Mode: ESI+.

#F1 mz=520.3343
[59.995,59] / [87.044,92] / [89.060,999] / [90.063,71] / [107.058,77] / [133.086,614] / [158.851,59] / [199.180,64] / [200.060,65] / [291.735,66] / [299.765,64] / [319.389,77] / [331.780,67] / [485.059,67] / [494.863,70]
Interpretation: [M+NH4]+ of C22H46O12, probably undecaethylene glycol, OCCOCCOCCOCCOCCOCCOCCOCCOCCOCCOCCO. Likely class: Organooxygen compounds. This scan alone may not settle the call. (p = 0.87). RT = 2.7 min.
Candidates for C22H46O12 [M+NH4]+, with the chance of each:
- undecaethylene glycol, OCCOCCOCCOCCOCCOCCOCCOCCOCCOCCOCCO (0.87)
- other (0.13)
Peak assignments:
- 133.086: C6H13O3+ from *CCOCCOCCO
- 89.060: C4H9O2+ from *CCOCCO
- 87.044: C4H7O2+

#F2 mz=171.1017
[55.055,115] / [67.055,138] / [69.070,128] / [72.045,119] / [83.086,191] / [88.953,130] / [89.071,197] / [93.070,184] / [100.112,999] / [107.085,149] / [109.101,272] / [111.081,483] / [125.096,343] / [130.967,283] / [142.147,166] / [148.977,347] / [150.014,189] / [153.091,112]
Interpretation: Likely formula C9H14O3 ([M+H]+, ion C9H15O3+). Some main peaks are unassigned, so the spectrum may be mixed. RT = 2.7 min

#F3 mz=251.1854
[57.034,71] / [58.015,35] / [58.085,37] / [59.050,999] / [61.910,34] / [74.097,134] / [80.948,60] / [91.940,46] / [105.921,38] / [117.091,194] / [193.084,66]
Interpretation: Tentatively Tetrapropylene glycol, CC(O)COC(C)COC(C)COC(C)CO (C12H26O5, [M+H]+). Likely class: Organooxygen compounds. (p = 0.54). RT = 2.7 min.
Candidates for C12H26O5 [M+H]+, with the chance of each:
- Tetrapropylene glycol, CC(O)COC(C)COC(C)COC(C)CO (0.54)
- 3-[3-[3-(3-hydroxypropoxy)propoxy]propoxy]propan-1-ol, OCCCOCCCOCCCOCCCO (0.04)
- CC(O)COC(C)COCC(C)OCC(C)O (0.04)
- other (0.38)
Peak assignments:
- 117.091: C6H13O2+
- 59.050: C3H7O+
- 57.034: C3H5O+

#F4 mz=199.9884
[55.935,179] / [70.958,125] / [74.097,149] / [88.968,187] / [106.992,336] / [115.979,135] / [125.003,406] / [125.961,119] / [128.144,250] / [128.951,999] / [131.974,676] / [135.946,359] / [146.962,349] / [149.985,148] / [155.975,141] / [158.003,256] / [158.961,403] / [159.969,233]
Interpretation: Likely inorganic or metal-containing ion. (p = 0.80). RT = 2.7 min

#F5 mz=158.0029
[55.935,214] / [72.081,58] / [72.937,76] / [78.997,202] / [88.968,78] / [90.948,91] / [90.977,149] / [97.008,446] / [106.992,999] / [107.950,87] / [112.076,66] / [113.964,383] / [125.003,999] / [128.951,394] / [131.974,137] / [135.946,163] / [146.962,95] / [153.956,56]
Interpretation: Reads as iron adduct ion (FeC5H10O2+). This scan alone may not settle the call. (p = 0.95). RT = 2.7 min

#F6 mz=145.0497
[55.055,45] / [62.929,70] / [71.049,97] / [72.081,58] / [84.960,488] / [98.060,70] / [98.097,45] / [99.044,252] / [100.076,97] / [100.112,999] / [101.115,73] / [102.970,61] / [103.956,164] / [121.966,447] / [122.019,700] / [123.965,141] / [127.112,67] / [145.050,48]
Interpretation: Composition C6H9O4+; not identified further. Some main peaks are unassigned, so the spectrum may be mixed. RT = 2.8 min

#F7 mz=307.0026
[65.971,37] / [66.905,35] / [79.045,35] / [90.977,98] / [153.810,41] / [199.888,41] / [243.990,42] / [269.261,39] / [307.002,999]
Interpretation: Composition C10H9ClN4NaO2S+; not identified further. This ion alone may not settle the call. RT = 2.8 min

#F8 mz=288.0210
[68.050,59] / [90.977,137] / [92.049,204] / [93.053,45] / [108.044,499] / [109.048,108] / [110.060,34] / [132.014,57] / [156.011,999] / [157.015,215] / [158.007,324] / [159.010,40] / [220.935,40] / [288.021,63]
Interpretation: Tentatively Cc1onc(NS(=O)(=O)c2ccc(N)cc2)c1Cl (C10H10ClN3O3S, [M+H]+). (p = 0.67). RT = 2.8 min.
Candidates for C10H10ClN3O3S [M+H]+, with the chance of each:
- Cc1onc(NS(=O)(=O)c2ccc(N)cc2)c1Cl (0.67)
- other (0.33)
Peak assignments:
- 288.021: C10H11ClN3O3S+ (precursor)
- 156.011: C6H6NO2S+
- 108.044: C6H6NO+
- 92.049: C6H6N+
- 68.050: C4H6N+
